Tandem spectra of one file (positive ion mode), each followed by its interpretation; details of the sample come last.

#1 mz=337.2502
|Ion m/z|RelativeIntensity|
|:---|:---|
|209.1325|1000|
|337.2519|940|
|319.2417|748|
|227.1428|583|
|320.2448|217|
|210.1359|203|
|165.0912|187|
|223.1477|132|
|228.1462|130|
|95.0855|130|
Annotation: Ion formula probably C24H33O+. (p = 0.84). tR 4.4 min.
Peak formulas, by exact mass: 337.2519 precursor; 319.2417 C24H31+ loss of H2O; 227.1428 C16H19O+; 223.1477 C17H19+; 209.1325 C16H17+; 95.0855 C7H11+

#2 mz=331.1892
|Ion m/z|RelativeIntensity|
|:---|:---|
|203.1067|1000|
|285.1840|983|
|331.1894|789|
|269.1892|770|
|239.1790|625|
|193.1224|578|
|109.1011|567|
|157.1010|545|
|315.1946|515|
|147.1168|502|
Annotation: Tentatively 15-Hydroxy-7-oxodehydroabietic acid, CC(C)(O)c1ccc2c(c1)C(=O)CC1C(C)(C(=O)O)CCCC21C or a related isomer (C20H26O4, [M+H]+). (p = 0.59). tR 4.1 min.
Chance of each structure for C20H26O4 [M+H]+: 15-Hydroxy-7-oxodehydroabietic acid, CC(C)(O)c1ccc2c(c1)C(=O)CC1C(C)(C(=O)O)CCCC21C, p=29%; CC(C(=O)O)c1ccc2c(c1)CCC1C(C)(C(=O)O)CCCC21C, p=6%; other, p=65%
Peak formulas, by exact mass: 331.1894 precursor; 285.1840 C19H25O2+ loss of CH2O2; 269.1892 C19H25O+ loss of CH2O3; 239.1790 C18H23+ loss of C2H4O4; 203.1067 C13H15O2+; 193.1224 C12H17O2+; 157.1010 C12H13+; 147.1168 C11H15+; 109.1011 C8H13+

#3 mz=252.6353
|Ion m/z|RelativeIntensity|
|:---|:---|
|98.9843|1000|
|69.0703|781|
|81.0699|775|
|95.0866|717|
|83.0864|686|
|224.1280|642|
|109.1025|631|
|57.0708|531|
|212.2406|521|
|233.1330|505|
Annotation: Unassigned. tR 4.7 min.

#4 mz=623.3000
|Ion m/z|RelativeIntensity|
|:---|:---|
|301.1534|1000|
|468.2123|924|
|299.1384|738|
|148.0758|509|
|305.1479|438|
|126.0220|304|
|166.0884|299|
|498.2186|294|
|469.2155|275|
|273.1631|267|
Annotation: Not annotated. tR 4.1 min.

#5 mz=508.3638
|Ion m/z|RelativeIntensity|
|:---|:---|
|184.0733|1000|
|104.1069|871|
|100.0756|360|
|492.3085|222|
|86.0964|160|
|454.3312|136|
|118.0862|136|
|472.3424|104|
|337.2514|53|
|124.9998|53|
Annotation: Precursor loses 2 H2O to 472.3424, 3 H2O to 454.3312. By mass alone: 118.0862 C5H12NO2+, 104.1069 C5H14NO+, 86.0964 C5H12N+. Commonly read as 104.1069 (choline), though other structures fit. tR 4.1 min.

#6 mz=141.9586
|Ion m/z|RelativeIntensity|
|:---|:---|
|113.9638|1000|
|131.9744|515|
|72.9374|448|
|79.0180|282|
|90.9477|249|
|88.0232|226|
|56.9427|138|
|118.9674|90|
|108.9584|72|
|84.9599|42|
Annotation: Likely inorganic or metal-containing ion. (p = 0.80). tR 4.6 min.

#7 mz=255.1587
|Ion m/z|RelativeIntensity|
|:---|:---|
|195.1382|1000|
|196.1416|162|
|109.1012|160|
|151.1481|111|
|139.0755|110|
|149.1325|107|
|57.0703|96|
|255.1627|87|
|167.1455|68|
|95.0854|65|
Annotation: Likely formula C14H22O4 ([M+H]+, ion C14H23O4+). (p = 0.90). tR 4.3 min.
Peak formulas, by exact mass: 195.1382 C12H19O2+ loss of C2H4O2; 151.1481 C11H19+; 149.1325 C11H17+; 139.0755 C8H11O2+; 109.1012 C8H13+; 95.0854 C7H11+; 57.0703 C4H9+

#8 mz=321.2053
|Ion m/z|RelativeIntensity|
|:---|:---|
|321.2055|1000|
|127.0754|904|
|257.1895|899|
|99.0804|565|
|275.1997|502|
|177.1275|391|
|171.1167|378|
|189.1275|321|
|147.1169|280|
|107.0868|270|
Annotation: Likely formula C19H28O4 ([M+H]+, ion C19H29O4+). (p = 0.72). tR 4.2 min.
Peak formulas, by exact mass: 321.2055 precursor; 275.1997 C18H27O2+ loss of CH2O2; 257.1895 C18H25O+ loss of CH2O2 + H2O; 189.1275 C13H17O+; 177.1275 C12H17O+; 171.1167 C13H15+; 147.1169 C11H15+; 127.0754 C7H11O2+; 99.0804 C6H11O+

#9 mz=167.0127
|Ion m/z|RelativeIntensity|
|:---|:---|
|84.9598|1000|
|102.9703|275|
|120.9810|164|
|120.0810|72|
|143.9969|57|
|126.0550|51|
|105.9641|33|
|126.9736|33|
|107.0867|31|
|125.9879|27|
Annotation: Reads as calcium adduct ion (CaC5H7N2O2+). This scan alone may not settle the call. (p = 0.84). tR 4.6 min.

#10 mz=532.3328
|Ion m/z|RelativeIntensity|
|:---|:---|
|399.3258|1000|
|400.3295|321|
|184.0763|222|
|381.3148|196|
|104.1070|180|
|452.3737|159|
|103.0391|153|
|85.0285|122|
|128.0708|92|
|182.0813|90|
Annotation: Precursor loses SO3 to 452.3737. By mass alone: 104.1070 C5H14NO+, 103.0391 C4H7O3+, 85.0285 C4H5O2+. Commonly read as 104.1070 (choline), though other structures fit. tR 4.5 min.

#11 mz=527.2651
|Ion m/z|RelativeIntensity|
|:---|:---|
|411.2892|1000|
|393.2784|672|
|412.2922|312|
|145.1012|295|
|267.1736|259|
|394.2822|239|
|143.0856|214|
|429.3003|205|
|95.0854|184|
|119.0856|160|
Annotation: Likely formula C27H42O8S ([M+H]+, ion C27H43O8S+). (p = 0.76). tR 4.3 min.
Peak formulas, by exact mass: 429.3003 C27H41O4+ loss of H2O4S; 267.1736 C19H23O+; 145.1012 C11H13+; 143.0856 C11H11+; 119.0856 C9H11+; 95.0854 C7H11+

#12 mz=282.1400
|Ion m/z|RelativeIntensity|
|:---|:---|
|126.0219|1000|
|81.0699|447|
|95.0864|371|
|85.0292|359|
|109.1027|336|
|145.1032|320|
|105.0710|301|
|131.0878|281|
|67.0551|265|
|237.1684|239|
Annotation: By mass alone: 81.0699 C6H9+, 67.0551 C5H7+. tR 4.2 min.

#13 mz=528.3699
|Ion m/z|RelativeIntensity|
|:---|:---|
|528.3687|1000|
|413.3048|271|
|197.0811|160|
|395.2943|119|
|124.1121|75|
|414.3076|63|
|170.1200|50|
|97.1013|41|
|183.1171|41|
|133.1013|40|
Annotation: By mass alone: 133.1013 C10H13+, 124.1121 C8H14N+, 97.1013 C7H13+. tR 4.4 min.

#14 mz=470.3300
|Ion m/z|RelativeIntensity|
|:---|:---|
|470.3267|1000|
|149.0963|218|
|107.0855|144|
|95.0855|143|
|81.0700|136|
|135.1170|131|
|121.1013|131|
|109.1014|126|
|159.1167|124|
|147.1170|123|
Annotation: Candidate ion formulas, none certain: C26H48NO4S+ (91% of fragment height). If right, neutral C26H47NO4S, [M+H]+. If C26H48NO4S+: fragments: 159.1167 C12H15+, 149.0963 C10H13O+, 147.1170 C11H15+, 135.1170 C10H15+, 121.1013 C9H13+, 109.1014 C8H13+, 107.0855 C8H11+, 95.0855 C7H11+, 81.0700 C6H9+. tR 4.6 min.

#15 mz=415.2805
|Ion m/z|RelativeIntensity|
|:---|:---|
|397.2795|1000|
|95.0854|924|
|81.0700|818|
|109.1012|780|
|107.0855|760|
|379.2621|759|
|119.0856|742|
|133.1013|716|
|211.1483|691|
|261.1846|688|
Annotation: Ion formula probably C24H40NaO4+. (p = 0.84). tR 4.3 min.
Peak formulas, by exact mass: 261.1846 C17H25O2+; 211.1483 C16H19+; 133.1013 C10H13+; 119.0856 C9H11+; 109.1012 C8H13+; 107.0855 C8H11+; 95.0854 C7H11+; 81.0700 C6H9+

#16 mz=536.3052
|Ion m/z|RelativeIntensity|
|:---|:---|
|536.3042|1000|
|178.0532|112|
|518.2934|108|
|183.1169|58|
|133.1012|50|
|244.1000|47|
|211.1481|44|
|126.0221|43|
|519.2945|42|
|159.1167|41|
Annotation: Precursor loses H2O to 518.2934. By mass alone: 159.1167 C12H15+, 133.1012 C10H13+. Candidate ion formulas, none certain: C29H46NO6S+ (95% of fragment height). tR 4.1 min.

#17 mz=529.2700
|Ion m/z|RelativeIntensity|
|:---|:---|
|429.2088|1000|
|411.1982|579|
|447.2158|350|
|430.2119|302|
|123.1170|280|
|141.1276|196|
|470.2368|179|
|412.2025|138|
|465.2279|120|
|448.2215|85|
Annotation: By mass alone: 123.1170 C9H15+. tR 4.7 min.

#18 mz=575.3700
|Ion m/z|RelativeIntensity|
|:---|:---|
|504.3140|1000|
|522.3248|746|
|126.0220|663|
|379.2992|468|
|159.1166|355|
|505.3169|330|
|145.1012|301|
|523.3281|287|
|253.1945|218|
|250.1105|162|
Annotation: Tentatively CC(CCCC(C)C1CCC2C3C(O)CC4CC(O)CCC4(C)C3CC(O)C12C)C(=O)NCCS(=O)(=O)O or a related isomer (C29H51NO7S, [M+NH4]+). Class: Steroids and steroid derivatives. (p = 0.52). tR 4.2 min.
Chance of each structure for C29H51NO7S [M+NH4]+: CC(CCCC(C)C1CCC2C3C(O)CC4CC(O)CCC4(C)C3CC(O)C12C)C(=O)NCCS(=O)(=O)O, p=27%; CC(CCCC(C)C1CCC2C3C(O)CC4CC(O)CC(O)C4(C)C3CCC12C)C(=O)NCCS(=O)(=O)O, p=3%; other, p=70%
Peak formulas, by exact mass: 522.3248 C29H48NO5S+ loss of 2 H2O + NH3; 504.3140 C29H46NO4S+ loss of H9NO3; 253.1945 C19H25+; 250.1105 C10H20NO4S+; 159.1166 C12H15+; 145.1012 C11H13+; 126.0220 C2H8NO3S+

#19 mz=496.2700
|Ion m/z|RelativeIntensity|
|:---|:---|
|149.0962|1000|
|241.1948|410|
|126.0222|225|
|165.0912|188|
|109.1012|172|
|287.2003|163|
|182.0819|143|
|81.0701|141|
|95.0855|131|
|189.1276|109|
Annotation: By mass alone: 109.1012 C8H13+, 95.0855 C7H11+, 81.0701 C6H9+. Candidate ion formulas, none certain: C22H43NO9P+ (100% of fragment height). tR 4.5 min.

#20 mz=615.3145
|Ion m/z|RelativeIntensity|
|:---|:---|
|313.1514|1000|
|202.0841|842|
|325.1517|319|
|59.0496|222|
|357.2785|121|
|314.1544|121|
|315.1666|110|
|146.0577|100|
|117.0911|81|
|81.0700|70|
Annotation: [M+Na]+ of C33H44N4O6; best candidate, uncertain: Urobilinogen, CCC1=C(C)C(Cc2[nH]c(Cc3[nH]c(CC4NC(=O)C(C)=C4CC)c(C)c3CCC(=O)O)c(CCC(=O)O)c2C)NC1=O. Class: Tetrapyrroles and derivatives. (p = 0.54). tR 4.5 min.
Chance of each structure for C33H44N4O6 [M+Na]+: Urobilinogen, CCC1=C(C)C(Cc2[nH]c(Cc3[nH]c(CC4NC(=O)C(C)=C4CC)c(C)c3CCC(=O)O)c(CCC(=O)O)c2C)NC1=O, p=54%; CCC1=C(C)C(Cc2[nH]c(Cc3[nH]c(CC4NC(=O)C(CC)=C4C)c(C)c3CCC(=O)O)c(CCC(=O)O)c2C)NC1=O, p=16%; other, p=30%
Peak formulas, by exact mass: 202.0841 C10H13NNaO2+; 146.0577 C7H9NNaO+; 117.0911 C6H13O2+; 81.0700 C6H9+; 59.0496 C3H7O+

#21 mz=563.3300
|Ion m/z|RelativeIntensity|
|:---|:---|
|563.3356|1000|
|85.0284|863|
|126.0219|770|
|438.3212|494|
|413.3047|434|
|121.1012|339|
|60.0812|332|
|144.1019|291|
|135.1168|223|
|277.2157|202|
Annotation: By mass alone: 135.1168 C10H15+, 121.1012 C9H13+, 85.0284 C4H5O2+, 60.0812 C3H10N+. Commonly read as 85.0284 (the acylcarnitine marker), though other structures fit. tR 4.1 min.

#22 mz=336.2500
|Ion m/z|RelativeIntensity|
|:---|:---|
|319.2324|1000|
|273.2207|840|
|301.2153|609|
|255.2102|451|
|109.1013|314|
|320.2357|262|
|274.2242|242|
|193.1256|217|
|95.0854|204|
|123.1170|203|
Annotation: By mass alone: 123.1170 C9H15+, 109.1013 C8H13+, 95.0854 C7H11+. tR 4.5 min.

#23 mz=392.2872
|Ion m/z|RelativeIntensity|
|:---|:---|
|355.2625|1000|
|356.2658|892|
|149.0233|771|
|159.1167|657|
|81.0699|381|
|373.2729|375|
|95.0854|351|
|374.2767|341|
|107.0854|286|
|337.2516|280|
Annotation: Likely formula C24H38O4 ([M+H]+, ion C24H39O4+). What was isolated is the M+1 isotope of that ion. (p = 0.76). tR 4.3 min.

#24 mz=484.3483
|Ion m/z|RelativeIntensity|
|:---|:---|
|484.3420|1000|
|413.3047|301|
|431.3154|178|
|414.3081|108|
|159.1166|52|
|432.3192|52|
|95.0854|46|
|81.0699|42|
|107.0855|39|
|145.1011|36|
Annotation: By mass alone: 159.1166 C12H15+, 145.1011 C11H13+, 107.0855 C8H11+, 95.0854 C7H11+, 81.0699 C6H9+. tR 4.4 min.

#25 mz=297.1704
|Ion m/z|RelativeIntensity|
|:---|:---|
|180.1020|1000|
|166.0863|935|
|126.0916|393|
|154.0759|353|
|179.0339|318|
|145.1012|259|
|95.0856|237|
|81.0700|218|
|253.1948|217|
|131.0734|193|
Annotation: By mass alone: 145.1012 C11H13+, 95.0856 C7H11+, 81.0700 C6H9+. tR 4.5 min.

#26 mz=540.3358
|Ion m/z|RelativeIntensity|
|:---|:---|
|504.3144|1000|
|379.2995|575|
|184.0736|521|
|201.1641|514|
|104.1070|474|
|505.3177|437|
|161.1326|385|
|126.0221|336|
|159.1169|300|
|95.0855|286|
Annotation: Precursor loses 2 H2O to 504.3144. Candidate ion formulas, none certain: C29H50NO6S+ (94% of fragment height). If right, neutral C29H49NO6S, [M+H]+. If C29H50NO6S+: assigned ions: 504.3144 C29H46NO4S+, 379.2995 C27H39O+, 201.1641 C15H21+, 161.1326 C12H17+, 159.1169 C12H15+, 126.0221 C2H8NO3S+, 104.1070 C5H14NO+, 95.0855 C7H11+. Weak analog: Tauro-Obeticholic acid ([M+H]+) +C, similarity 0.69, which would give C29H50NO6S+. tR 4.7 min.

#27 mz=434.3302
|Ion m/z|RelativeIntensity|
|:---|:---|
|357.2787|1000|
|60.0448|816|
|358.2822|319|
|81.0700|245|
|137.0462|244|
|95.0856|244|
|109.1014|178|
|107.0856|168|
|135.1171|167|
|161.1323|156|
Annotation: By mass alone: 161.1323 C12H17+, 135.1171 C10H15+, 109.1014 C8H13+, 107.0856 C8H11+, 95.0856 C7H11+, 81.0700 C6H9+, 60.0448 C2H6NO+. tR 4.7 min.

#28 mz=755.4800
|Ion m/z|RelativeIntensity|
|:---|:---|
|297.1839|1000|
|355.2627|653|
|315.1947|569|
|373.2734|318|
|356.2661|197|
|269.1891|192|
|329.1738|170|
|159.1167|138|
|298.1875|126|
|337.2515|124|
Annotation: By mass alone: 159.1167 C12H15+. tR 4.0 min.

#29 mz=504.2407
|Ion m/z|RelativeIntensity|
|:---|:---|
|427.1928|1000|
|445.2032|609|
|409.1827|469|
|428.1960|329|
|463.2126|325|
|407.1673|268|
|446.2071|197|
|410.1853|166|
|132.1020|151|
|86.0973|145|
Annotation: By mass alone: 86.0973 C5H12N+. tR 4.4 min.

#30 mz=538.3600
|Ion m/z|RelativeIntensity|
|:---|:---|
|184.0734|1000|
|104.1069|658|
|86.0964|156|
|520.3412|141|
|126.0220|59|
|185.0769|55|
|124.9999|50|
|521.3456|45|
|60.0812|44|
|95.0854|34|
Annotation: By mass alone: 104.1069 C5H14NO+, 86.0964 C5H12N+. Commonly read as 104.1069 (choline), though other structures fit. tR 4.5 min.

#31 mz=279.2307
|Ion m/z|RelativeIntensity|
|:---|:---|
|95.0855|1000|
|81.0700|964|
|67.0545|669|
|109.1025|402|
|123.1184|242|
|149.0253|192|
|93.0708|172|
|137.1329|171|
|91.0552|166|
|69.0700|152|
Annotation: By mass alone: 137.1329 C10H17+, 95.0855 C7H11+, 81.0700 C6H9+, 69.0700 C5H9+, 67.0545 C5H7+. Candidate ion formulas, none certain: C18H31O2+ (66% of fragment height). tR 4.3 min.

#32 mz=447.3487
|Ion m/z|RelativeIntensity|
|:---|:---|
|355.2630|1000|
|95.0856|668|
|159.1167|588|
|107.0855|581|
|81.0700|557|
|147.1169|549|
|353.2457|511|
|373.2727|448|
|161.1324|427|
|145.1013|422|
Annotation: Ion formula probably C28H47O4+. This scan alone may not settle the call. tR 4.3 min.

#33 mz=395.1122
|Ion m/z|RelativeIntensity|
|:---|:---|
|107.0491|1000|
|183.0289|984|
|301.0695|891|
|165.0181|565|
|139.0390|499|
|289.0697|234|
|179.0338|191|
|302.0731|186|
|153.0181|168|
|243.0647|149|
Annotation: Likely formula C22H18O7 ([M+H]+, ion C22H19O7+). Class: Diarylheptanoids. (p = 0.99). tR 4.1 min.
Chance of each structure for C22H18O7 [M+H]+: O=C1c2c(O)cc(O)c(Cc3ccccc3O)c2OC(c2ccc(O)cc2)C1O (in silico), p=11%; Gericudranin E, O=C1c2c(cc(O)c(Cc3ccc(O)cc3)c2O)OC(c2ccc(O)cc2)C1O, p=4%; O=C1c2c(cc(O)c(Cc3ccccc3O)c2O)OC(c2ccc(O)cc2)C1O (in silico), p=3%; other, p=82%
Peak formulas, by exact mass: 301.0695 C16H13O6+ loss of C6H6O; 289.0697 C15H13O6+; 243.0647 C14H11O4+; 183.0289 C8H7O5+; 179.0338 C9H7O4+; 165.0181 C8H5O4+; 153.0181 C7H5O4+; 139.0390 C7H7O3+; 107.0491 C7H7O+

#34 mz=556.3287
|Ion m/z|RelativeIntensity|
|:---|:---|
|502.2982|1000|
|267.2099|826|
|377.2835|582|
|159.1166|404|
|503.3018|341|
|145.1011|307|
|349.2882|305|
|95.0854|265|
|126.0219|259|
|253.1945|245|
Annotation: Likely formula C29H49NO7S ([M+H]+, ion C29H50NO7S+). (p = 0.86). tR 4.1 min.
Peak formulas, by exact mass: 502.2982 C29H44NO4S+ loss of 3 H2O; 377.2835 C27H37O+; 349.2882 C26H37+; 267.2099 C20H27+; 253.1945 C19H25+; 159.1166 C12H15+; 145.1011 C11H13+; 126.0219 C2H8NO3S+; 95.0854 C7H11+

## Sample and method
Source: Mus musculus
Mass spectrometer: Q Exactive
Sample: health: obstructive sleep apnea model; genotype: Ldlr knockout; treatment: intermittent hypoxia and hypercapnia; time: age 13.5 weeks; method: RPLC positive mode Q Exactive; material: feces; medium: high-fat diet
Data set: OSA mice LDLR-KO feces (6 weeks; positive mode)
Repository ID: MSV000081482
